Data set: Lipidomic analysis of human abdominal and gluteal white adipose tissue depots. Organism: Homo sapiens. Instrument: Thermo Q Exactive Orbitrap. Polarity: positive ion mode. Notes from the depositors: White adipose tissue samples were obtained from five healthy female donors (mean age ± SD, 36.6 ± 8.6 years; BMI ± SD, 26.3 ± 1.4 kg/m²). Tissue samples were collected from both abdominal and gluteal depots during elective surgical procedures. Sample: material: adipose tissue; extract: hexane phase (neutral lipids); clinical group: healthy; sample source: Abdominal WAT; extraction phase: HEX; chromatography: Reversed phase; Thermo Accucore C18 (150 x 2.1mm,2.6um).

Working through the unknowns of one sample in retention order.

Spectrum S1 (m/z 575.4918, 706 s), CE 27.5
1. 55.0551 | 9 [C4H7+]
2. 57.0707 | 32 [C4H9+]
3. 67.0551 | 39 [C5H7+]
4. 69.0708 | 43 [C5H9+]
5. 71.0863 | 18 [C5H11+]
6. 81.0706 | 77 [C6H9+]
7. 82.9456 | 18
8. 83.0863 | 42 [C6H11+]
9. 85.1019 | 19 [C6H13+]
10. 90.9773 | 17
11. 93.0706 | 9 [C7H9+]
12. 95.0863 | 70 [C7H11+]
13. 96.9629 | 24
14. 97.1019 | 36 [C7H13+]
15. 107.0861 | 15 [C8H11+]
16. 107.9674 | 12
17. 109.1017 | 43 [C8H13+]
18. 111.0810 | 9 [C7H11O+]
19. 111.1172 | 10 [C8H15+]
20. 121.1017 | 31
21. 123.1173 | 14
22. 135.1174 | 30
23. 137.1333 | 9
24. 149.1328 | 12
25. 151.1485 | 9 [C11H19+]
26. 158.9644 | 14
27. 218.9202 | 10
28. 355.7535 | 9
29. 371.1633 | 100
30. 398.8110 | 9
31. 424.1601 | 9
32. 426.1080 | 9
33. 439.1531 | 10
34. 532.1922 | 9
35. 569.8635 | 8
36. 575.4973 | 71 [precursor]
Assignment: Ion C34H68KN2O2+, likely [M+K]+ of C34H68N2O2; structure open. Another ion of the same compound would help confirm this.

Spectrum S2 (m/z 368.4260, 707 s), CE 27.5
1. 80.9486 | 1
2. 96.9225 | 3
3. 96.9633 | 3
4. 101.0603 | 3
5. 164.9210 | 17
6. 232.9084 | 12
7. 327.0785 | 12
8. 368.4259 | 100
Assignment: Tentative composition C25H54N+.

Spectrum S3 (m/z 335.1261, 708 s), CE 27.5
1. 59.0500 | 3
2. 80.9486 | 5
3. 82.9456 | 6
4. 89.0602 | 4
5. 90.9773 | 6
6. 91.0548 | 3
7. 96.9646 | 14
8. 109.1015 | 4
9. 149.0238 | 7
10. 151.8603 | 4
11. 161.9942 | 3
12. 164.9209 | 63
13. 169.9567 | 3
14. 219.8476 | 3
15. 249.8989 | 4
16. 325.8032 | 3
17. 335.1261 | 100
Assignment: Ion formula C19H20NaO4+; adduct and structure open. Another ion of the same compound would help confirm this.

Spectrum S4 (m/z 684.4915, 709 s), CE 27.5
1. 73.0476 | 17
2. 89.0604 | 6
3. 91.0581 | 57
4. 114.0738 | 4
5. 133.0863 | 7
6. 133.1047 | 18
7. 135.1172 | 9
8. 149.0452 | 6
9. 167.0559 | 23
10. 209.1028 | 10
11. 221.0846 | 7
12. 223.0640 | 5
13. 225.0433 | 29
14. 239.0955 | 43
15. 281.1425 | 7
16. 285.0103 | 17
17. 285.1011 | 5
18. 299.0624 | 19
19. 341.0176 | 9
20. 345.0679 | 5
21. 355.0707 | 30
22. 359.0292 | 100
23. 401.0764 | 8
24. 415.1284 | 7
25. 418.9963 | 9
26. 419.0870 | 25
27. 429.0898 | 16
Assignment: Tentative composition C34H70NO12+. This scan alone may not settle the call. The spectrum may be mixed.

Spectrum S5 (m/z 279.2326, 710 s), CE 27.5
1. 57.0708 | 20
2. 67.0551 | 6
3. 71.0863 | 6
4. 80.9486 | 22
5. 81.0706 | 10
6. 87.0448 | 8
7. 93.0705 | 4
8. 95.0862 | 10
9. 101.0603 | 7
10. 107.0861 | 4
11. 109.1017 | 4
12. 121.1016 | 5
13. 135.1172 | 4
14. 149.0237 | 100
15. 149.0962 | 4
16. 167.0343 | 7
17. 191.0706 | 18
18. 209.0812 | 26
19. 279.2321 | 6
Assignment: Ion formula C18H31O2+; adduct and structure open. Another ion of the same compound would help confirm this. Much of the strong signal is not assigned to this ion. The spectrum may be mixed.

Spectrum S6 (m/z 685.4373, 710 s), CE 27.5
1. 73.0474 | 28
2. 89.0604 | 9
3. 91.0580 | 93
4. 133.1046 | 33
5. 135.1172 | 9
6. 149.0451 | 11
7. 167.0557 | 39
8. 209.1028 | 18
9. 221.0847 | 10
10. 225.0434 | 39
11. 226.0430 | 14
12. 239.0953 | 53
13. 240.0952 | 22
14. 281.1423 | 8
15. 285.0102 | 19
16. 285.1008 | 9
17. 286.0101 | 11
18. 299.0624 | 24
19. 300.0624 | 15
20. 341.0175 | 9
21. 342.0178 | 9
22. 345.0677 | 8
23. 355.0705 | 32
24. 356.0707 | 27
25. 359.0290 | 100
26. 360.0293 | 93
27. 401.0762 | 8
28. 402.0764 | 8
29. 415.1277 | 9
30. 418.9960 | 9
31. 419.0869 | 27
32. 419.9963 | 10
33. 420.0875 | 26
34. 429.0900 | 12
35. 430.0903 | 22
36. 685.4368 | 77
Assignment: Ion formula C42H63NaO4P+; adduct and structure open. Another ion of the same compound would help confirm this. The spectrum may be mixed.

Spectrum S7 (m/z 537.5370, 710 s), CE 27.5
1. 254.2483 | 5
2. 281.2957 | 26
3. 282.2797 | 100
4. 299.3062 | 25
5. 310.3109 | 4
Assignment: Ion formula C34H69N2O2+; adduct and structure open.

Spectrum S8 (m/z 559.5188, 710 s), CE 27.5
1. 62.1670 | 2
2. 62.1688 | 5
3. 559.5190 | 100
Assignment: Ion formula C34H68N2NaO2+; adduct and structure open. Another ion of the same compound would help confirm this.
